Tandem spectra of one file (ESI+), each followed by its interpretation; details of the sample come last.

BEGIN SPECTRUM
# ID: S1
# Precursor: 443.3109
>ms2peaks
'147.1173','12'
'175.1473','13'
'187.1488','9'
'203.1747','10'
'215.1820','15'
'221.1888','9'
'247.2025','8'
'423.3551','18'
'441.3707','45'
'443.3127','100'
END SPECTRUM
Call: Composition C26H44NaO4+; not identified further. Another ion of the same compound would help confirm this. Observed at 518 s.

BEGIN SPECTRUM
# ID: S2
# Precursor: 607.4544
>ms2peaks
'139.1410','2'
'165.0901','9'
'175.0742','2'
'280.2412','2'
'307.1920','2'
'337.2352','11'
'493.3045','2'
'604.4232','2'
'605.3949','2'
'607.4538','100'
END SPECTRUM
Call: Ion formula probably C36H63O7+. This scan alone may not settle the call. Observed at 525 s.

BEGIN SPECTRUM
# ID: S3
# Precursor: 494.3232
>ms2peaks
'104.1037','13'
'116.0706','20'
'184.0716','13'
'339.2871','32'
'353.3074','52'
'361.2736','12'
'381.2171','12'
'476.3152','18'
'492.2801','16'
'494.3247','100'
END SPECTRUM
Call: Ion formula probably C24H49NO7P+. Observed at 503 s.

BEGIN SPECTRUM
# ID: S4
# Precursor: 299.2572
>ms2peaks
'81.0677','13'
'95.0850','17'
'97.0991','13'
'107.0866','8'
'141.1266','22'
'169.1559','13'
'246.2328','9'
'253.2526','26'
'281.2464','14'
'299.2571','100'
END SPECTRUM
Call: Composition C18H35O3+; not identified further. Observed at 523 s.

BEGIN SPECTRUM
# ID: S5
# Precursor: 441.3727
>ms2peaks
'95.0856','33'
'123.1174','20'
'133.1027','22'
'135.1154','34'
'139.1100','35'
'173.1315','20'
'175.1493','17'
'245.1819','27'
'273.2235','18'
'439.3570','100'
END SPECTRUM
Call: Composition C30H49O2+; not identified further. Observed at 523 s.

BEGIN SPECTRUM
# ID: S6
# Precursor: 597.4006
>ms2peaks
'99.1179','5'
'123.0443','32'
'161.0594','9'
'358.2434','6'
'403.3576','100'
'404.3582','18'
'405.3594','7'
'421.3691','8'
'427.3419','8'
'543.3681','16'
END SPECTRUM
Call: Mass differences fit 3 H2O to 543.3681. By mass alone: 123.0443 C7H7O2+. Observed at 533 s.

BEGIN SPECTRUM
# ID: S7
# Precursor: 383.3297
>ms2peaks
'95.0848','12' C7H11+
'135.1162','12' C10H15+
'149.1311','23' C11H17+
'161.1309','9'
'163.1473','62' C12H19+
'164.1507','11'
'203.1783','16' C15H23+
'215.1786','14' C16H23+
'365.3152','16'
'383.3297','100' precursor
END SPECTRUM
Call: Composition C27H43O+; not identified further. This scan alone may not settle the call. Confidence 0.93. Observed at 509 s.
Possible structures (probability): alfacalcidol, C=C1C(=CC=C2CCCC3(C)C2CCC3C(C)CCCC(C)C)CC(O)CC1O as [M+H-H2O]+ 0.20; C=C(C=O)C=CCC(C)C1CCC2C3CCC4CCCCC4(C)C3CCC12C as [M+H]+ 0.03; Calcidiol, C=C1CCC(O)CC1=CC=C1CCCC2(C)C1CCC2C(C)CCCC(C)(C)O as [M+H-H2O]+ 0.03; C=C1CCCCC1=CC=C1CCCC2(C)C1CCC2C(C)CCC(=O)C(C)C as [M+H]+ 0.03; none of these 0.71

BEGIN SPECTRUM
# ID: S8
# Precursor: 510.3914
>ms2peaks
'86.0958','5' C5H12N+
'104.1066','37' C5H14NO+
'124.9980','5'
'142.0263','11' C2H9NO4P+
'181.0249','5' C5H10O5P+
'184.0726','41' C5H15NO4P+
'185.0747','5'
'495.3832','12'
'508.3769','61'
'510.3901','100' precursor
END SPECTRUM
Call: Composition C26H57NO6P+; not identified further. Confidence 1.00. Observed at 520 s.

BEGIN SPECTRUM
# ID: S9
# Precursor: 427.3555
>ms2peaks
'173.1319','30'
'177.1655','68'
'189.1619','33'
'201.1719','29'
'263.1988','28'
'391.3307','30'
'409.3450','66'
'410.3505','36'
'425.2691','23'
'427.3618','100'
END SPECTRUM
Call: Mass differences fit H2O to 409.3450. By mass alone: 173.1319 C13H17+. Observed at 532 s.

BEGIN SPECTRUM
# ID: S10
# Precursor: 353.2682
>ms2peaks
'81.0696','18' C6H9+
'109.1014','33' C8H13+
'121.0981','17'
'131.0861','21' C10H11+
'149.1302','19'
'243.2107','35' C18H27+
'261.2212','100' C18H29O+
'279.2360','16'
'335.2608','46'
'353.2669','73' precursor
END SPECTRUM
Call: Tentatively the lipid MG 18:3 (C21H36O4, [M+H]+). Confidence 0.56. Observed at 507 s.

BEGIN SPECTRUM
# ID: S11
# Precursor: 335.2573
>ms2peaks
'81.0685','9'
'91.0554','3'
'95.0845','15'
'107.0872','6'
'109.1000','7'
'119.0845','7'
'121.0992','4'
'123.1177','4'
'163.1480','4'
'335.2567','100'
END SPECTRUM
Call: Composition C21H35O3+; not identified further. Observed at 506 s.

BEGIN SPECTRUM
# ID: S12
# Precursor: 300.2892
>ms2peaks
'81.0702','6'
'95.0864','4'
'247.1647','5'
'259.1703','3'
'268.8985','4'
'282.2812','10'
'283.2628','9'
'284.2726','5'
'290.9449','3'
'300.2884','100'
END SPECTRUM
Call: Composition C18H38NO2+; not identified further. Observed at 533 s.

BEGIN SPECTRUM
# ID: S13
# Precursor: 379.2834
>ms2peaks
'85.1011','9' C6H13+
'123.0438','100' C7H7O2+
'124.0466','10'
'257.0446','9'
'333.2921','15'
'360.2472','10'
'361.2746','98' C23H37O3+
'362.2707','39'
'377.2368','11'
'379.2848','63' precursor
END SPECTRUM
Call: C23H39O4+; most likely C23H38O4 as [M+H]+. No structure assigned. Confidence 0.81. Observed at 502 s.

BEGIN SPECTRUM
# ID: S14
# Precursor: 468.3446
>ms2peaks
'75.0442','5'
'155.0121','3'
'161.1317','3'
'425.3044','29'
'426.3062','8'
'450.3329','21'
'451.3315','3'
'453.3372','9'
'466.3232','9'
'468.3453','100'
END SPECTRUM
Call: Composition C23H51NO6P+; not identified further. This scan alone may not settle the call. Observed at 513 s.

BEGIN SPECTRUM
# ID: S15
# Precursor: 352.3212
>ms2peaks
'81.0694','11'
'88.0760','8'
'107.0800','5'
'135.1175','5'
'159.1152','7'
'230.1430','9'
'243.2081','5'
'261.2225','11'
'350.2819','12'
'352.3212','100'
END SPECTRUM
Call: By mass alone: 88.0760 C4H10NO+, 81.0694 C6H9+. Observed at 514 s.

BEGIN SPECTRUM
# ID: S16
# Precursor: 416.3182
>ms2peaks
'88.0754','89' C4H10NO+
'89.0763','6'
'135.1169','5' C10H15+
'151.0768','11'
'191.1051','7'
'283.2431','9' C18H35S+
'397.3317','4'
'398.3013','6'
'414.3377','14'
'416.3181','100' precursor
END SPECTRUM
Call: Ion formula probably C23H46NO3S+. This scan alone may not settle the call. Confidence 0.81. Observed at 513 s.

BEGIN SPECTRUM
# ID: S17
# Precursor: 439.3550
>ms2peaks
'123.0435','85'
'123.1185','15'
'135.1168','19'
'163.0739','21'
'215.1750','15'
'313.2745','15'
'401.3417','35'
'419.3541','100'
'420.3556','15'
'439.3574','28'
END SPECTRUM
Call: Ion formula probably C30H47O2+. This scan alone may not settle the call. Observed at 533 s.

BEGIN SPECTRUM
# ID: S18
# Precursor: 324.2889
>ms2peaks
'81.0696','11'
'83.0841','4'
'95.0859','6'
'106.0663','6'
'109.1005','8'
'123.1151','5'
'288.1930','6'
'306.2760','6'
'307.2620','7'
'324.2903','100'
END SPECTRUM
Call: Composition C20H38NO2+; not identified further. Observed at 510 s.

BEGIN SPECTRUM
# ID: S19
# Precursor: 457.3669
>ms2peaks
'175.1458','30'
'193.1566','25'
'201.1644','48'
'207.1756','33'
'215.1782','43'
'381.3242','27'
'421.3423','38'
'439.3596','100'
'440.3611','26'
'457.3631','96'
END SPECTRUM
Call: Unassigned. Observed at 527 s.

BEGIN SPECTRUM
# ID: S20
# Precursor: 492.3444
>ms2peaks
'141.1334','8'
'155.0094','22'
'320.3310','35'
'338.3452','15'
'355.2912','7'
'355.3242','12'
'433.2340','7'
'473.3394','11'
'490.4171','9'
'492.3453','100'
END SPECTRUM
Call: Ion formula probably C25H51NO6P+. Observed at 528 s.

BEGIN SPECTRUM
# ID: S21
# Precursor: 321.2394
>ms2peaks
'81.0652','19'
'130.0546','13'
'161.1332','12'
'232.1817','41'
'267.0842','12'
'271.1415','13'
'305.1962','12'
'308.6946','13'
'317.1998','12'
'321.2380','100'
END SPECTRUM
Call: Composition C18H34NaO3+; not identified further. Another ion of the same compound would help confirm this. Observed at 526 s.

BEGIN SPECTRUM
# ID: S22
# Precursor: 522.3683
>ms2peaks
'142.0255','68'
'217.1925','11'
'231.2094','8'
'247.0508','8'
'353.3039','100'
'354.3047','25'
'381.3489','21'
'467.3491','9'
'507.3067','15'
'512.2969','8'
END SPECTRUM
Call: Mass differences fit C2H8NO4P to 381.3489. Observed at 530 s.

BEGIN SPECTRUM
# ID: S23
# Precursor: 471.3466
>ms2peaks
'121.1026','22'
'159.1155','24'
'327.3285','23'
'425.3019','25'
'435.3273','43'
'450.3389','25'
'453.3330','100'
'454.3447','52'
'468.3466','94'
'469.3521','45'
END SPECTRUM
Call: Composition C30H47O4+; not identified further. Observed at 512 s.

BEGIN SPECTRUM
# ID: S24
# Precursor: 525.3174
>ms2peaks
'81.0722','7'
'135.1157','4' C10H15+
'142.0260','20' C6H6O4+•
'149.1340','6'
'155.0132','12'
'353.3030','100' C22H41O3+
'354.3082','24'
'355.3170','5'
'489.2998','8'
'507.3119','18'
END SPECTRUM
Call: Ion formula probably C25H50O9P+. This scan alone may not settle the call. Confidence 0.73. Observed at 532 s.

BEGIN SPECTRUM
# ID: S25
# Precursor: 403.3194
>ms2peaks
'119.0840','9'
'135.1125','8'
'161.1336','11'
'163.1459','7'
'189.1643','8' C14H21+
'203.1392','6'
'215.1809','8'
'339.2664','11' C24H35O+
'385.3105','100' C26H41O2+
'386.3121','26'
END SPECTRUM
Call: Composition C26H43O3+; not identified further. This scan alone may not settle the call. Confidence 0.96. Observed at 518 s.

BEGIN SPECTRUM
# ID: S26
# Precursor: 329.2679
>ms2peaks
'81.0694','24' C6H9+
'97.1006','24' C7H13+
'121.1015','23' C9H13+
'135.1174','28' C10H15+
'219.2098','31' C16H27+
'237.2209','100' C16H29O+
'238.2255','20'
'268.2629','23'
'311.2585','43' C19H35O3+
'312.2643','24'
END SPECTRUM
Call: Probably MG 16:1, C19H36O4, as [M+H]+. Confidence 0.73. Observed at 519 s.

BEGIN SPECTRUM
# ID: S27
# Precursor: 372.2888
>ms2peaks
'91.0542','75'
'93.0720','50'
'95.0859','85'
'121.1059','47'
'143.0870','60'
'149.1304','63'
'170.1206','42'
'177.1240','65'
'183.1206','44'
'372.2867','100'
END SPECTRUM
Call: Composition C24H38NO2+; not identified further. Some main peaks are unassigned, so the spectrum may be mixed. Observed at 511 s.

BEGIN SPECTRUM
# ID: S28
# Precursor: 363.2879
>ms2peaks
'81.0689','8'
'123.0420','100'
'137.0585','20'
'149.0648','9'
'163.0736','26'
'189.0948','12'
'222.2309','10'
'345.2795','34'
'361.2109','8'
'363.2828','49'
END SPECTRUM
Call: Ion formula probably C23H39O3+. Observed at 502 s.

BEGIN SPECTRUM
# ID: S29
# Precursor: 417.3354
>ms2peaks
'123.0430','4' C7H7O2+
'135.0847','4'
'137.0588','100' C8H9O2+
'177.0897','7' C11H13O2+
'191.1132','8'
'286.1073','4'
'389.1641','4'
'399.3221','7'
'415.2772','5'
'417.3374','50' precursor
END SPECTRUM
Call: C27H45O3+; most likely C27H44O3 as [M+H]+. No structure assigned. Confidence 0.82. Observed at 532 s.

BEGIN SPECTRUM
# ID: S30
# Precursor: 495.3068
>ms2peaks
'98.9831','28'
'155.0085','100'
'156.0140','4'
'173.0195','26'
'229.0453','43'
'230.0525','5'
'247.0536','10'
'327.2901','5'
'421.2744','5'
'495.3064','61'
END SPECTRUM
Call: Composition C24H48O8P+; not identified further. This scan alone may not settle the call. Observed at 512 s.

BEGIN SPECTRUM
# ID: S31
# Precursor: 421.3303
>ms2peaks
'135.1161','11' C10H15+
'137.0578','6'
'149.1306','5'
'161.1320','9' C12H17+
'163.1487','5' C12H19+
'215.1779','7' C16H23+
'339.2675','12' C24H35O+
'385.3089','100' C26H41O2+
'386.3122','25'
'403.3168','7'
END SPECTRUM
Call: [M+H]+ of C26H44O4; a weak lead is CCOC(=O)CCC(C)C1CCC2C3CCC4CC(O)CCC4(C)C3CC(O)C12C or something close to it. Confidence 0.66. Observed at 516 s.
Possible structures for C26H44O4 [M+H]+ (probability): CCOC(=O)CCC(C)C1CCC2C3CCC4CC(O)CCC4(C)C3CC(O)C12C 0.19; CCOC(=O)CCC(C)C1CCC2C3CC(O)C4CC(O)CCC4(C)C3CCC12C 0.06; CCOC(=O)CCC(C)C1CCC2C3C(O)CC4CC(O)CCC4(C)C3CCC12C 0.05; none of these 0.70

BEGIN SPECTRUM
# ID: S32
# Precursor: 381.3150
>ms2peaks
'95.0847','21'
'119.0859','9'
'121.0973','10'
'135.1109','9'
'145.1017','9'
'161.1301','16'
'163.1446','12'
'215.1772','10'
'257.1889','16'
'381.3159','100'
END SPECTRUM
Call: Ion formula probably C27H41O+. Observed at 527 s.

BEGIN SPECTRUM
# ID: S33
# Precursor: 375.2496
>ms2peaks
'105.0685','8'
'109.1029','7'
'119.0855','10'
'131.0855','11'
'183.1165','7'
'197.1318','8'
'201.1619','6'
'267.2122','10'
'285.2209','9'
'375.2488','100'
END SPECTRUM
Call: Ion formula probably C21H36NaO4+. Observed at 507 s.

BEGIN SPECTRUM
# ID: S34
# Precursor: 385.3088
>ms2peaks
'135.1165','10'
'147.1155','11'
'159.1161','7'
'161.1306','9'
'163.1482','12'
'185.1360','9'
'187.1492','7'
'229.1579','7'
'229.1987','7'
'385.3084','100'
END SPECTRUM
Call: Composition C26H41O2+; not identified further. Observed at 516 s.

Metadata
Organism or sample type: Mus musculus
Acquired on: maXis
Health: autism spectrum disorder model
Project: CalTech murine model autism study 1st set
